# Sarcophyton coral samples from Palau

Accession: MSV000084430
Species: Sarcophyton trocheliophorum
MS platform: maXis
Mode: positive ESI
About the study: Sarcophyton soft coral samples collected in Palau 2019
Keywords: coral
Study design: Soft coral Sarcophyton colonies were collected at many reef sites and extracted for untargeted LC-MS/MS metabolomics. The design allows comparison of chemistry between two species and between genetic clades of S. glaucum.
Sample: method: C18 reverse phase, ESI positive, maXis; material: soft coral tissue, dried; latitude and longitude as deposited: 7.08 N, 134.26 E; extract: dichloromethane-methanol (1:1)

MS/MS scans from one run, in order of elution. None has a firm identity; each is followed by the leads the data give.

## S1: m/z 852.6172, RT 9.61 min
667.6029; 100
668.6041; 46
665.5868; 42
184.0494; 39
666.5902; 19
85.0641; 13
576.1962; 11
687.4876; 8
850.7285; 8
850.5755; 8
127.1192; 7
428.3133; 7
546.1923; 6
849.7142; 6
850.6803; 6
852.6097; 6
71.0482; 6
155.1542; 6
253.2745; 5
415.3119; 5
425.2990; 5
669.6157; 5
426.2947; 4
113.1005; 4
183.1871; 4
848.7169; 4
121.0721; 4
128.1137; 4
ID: Ion formula probably C48H87NO9P+.
Assigned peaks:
  m/z 71.0482 C4H7O+
  m/z 85.0641 C5H9O+
  m/z 428.3133 C20H47NO6P+
  m/z 667.6029 C45H79O3+ loss of C3H8NO6P
  m/z 669.6157 C45H81O3+ loss of C3H6NO6P
  m/z 852.6097 C48H87NO9P+ (precursor)

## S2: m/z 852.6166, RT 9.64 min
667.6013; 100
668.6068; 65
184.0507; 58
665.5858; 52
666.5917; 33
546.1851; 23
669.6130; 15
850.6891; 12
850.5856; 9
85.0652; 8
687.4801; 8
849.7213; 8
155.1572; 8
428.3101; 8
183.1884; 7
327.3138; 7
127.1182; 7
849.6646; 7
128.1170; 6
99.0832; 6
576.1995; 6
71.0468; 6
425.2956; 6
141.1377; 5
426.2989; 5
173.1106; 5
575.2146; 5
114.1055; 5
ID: Ion formula probably C48H87NO9P+.

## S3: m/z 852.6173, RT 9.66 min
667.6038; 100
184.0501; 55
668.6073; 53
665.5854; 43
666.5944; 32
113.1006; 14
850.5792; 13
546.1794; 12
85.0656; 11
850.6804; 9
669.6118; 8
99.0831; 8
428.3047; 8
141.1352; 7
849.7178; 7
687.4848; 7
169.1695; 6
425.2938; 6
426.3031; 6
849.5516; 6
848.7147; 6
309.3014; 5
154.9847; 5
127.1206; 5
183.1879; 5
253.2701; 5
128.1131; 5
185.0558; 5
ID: Ion formula probably C48H87NO9P+.
Assigned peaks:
  m/z 85.0656 C5H9O+
  m/z 666.5944 C41H81NO3P+ loss of C7H6O6
  m/z 667.6038 C45H79O3+ loss of C3H8NO6P

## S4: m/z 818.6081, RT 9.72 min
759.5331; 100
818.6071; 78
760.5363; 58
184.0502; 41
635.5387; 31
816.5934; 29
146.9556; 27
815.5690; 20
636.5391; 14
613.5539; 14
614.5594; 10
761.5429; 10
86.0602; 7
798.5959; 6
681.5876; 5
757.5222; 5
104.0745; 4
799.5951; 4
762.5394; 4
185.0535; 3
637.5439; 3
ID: Mass differences fit C3H9N to 759.5331. Fragments with one fitting formula: 86.0602 C4H8NO+. No formula scored well. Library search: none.

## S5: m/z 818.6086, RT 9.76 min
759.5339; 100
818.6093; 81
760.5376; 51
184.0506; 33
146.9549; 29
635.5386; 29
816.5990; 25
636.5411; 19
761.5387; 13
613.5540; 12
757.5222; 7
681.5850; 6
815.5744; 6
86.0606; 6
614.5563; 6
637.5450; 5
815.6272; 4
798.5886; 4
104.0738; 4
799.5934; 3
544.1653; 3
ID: Mass differences fit C3H9N to 759.5339. Fragments with one fitting formula: 86.0606 C4H8NO+. No formula scored well. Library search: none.

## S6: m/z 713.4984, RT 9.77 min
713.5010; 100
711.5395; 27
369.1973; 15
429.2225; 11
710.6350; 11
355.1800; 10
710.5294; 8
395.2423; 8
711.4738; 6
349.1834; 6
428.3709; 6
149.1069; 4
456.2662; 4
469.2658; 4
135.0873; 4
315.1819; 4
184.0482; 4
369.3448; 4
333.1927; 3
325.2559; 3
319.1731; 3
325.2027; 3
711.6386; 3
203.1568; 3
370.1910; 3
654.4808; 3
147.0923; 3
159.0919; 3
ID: Fragments with one fitting formula: 149.1069 C9H13N2+. No formula scored well. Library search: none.

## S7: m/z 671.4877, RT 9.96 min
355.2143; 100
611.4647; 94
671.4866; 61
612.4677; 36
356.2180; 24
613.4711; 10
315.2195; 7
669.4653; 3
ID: Ion formula probably C39H68NaO7+.

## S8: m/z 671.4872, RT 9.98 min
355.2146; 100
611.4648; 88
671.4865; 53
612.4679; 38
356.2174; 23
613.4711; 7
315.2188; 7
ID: Ion formula probably C39H68NaO7+.

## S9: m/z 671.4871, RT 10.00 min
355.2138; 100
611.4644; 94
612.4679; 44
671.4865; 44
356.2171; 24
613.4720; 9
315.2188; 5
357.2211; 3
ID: Ion formula probably C39H68NaO7+.

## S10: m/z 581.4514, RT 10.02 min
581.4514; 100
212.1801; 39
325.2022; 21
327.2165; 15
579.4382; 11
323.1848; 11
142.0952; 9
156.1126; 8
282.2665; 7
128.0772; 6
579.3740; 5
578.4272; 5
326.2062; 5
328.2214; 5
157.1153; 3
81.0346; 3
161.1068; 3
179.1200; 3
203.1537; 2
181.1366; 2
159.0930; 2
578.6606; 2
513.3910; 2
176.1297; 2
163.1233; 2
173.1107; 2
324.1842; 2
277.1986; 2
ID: Fragments with one fitting formula: 163.1233 C10H15N2+, 161.1068 C10H13N2+, 156.1126 C7H14N3O+. No formula scored well. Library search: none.

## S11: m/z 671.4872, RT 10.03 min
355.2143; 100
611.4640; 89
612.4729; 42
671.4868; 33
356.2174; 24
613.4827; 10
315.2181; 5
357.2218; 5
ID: Ion formula probably C39H68NaO7+.
Assigned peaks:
  m/z 611.4640 C37H64NaO5+ loss of C2H4O2
  m/z 613.4827 C39H65O5+ loss of H3NaO2
  m/z 671.4868 C39H68NaO7+ (precursor)

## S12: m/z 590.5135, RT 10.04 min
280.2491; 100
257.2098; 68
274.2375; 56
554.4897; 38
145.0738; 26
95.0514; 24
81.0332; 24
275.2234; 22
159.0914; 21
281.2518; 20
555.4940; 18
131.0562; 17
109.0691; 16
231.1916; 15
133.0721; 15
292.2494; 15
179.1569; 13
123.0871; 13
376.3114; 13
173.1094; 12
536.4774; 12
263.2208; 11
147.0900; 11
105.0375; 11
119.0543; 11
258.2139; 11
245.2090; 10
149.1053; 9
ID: Fragments with one fitting formula: 81.0332 C5H5O+. No formula scored well. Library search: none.

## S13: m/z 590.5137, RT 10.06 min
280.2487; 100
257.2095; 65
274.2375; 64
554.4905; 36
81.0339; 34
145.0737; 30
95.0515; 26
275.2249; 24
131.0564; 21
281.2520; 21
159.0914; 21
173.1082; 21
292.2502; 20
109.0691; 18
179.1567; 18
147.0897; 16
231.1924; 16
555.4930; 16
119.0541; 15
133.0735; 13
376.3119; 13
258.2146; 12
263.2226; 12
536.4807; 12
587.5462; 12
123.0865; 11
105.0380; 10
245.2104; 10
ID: Mass differences fit 2 H2O to 554.4905, 3 H2O to 536.4807. Fragments with one fitting formula: 81.0339 C5H5O+. No formula scored well. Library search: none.

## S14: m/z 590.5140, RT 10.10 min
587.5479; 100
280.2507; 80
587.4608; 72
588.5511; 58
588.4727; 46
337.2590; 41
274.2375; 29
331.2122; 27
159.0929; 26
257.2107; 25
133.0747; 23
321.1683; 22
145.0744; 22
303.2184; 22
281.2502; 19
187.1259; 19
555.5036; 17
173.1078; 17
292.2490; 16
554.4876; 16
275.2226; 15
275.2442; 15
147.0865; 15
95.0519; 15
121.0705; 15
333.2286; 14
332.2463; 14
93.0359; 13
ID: Fragments with one fitting formula: 173.1078 C11H13N2+. No formula scored well. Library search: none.

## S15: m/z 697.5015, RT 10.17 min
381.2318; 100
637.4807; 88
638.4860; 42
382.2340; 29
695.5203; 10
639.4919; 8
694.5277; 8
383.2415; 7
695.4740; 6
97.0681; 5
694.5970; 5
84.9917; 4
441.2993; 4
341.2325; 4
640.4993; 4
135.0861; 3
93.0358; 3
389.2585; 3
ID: Ion formula probably C41H70NaO7+.

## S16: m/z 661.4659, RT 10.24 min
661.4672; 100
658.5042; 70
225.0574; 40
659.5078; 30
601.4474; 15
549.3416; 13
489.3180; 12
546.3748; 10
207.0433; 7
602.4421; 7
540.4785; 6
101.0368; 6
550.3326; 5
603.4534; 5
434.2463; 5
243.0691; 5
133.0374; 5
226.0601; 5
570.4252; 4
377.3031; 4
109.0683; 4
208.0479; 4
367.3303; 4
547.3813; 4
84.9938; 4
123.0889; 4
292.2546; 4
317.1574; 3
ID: Ion formula probably C37H66NaO8+.

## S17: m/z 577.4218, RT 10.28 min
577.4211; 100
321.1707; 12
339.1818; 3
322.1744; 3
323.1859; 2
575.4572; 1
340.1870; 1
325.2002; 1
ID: Tentative formulas, best first: C33H57N2O6+, score 0.14. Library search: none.

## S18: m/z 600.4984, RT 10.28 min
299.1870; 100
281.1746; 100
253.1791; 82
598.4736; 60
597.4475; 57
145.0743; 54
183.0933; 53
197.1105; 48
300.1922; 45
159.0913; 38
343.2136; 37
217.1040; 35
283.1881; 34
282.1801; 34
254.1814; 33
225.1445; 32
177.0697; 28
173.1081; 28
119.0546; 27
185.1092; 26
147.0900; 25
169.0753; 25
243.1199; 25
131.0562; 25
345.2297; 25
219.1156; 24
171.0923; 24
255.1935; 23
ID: Fragments with one fitting formula: 171.0923 C11H11N2+. No formula scored well. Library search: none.

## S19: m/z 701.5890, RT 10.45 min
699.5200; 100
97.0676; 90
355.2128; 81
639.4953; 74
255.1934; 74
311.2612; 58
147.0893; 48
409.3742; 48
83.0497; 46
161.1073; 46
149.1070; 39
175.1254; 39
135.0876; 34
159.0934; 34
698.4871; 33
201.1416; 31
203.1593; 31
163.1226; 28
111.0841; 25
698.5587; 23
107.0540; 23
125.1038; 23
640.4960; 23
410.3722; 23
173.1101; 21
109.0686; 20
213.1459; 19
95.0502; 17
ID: Fragments with one fitting formula: 163.1226 C10H15N2+, 161.1073 C10H13N2+, 149.1070 C9H13N2+, 83.0497 C5H7O+. No formula scored well. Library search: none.
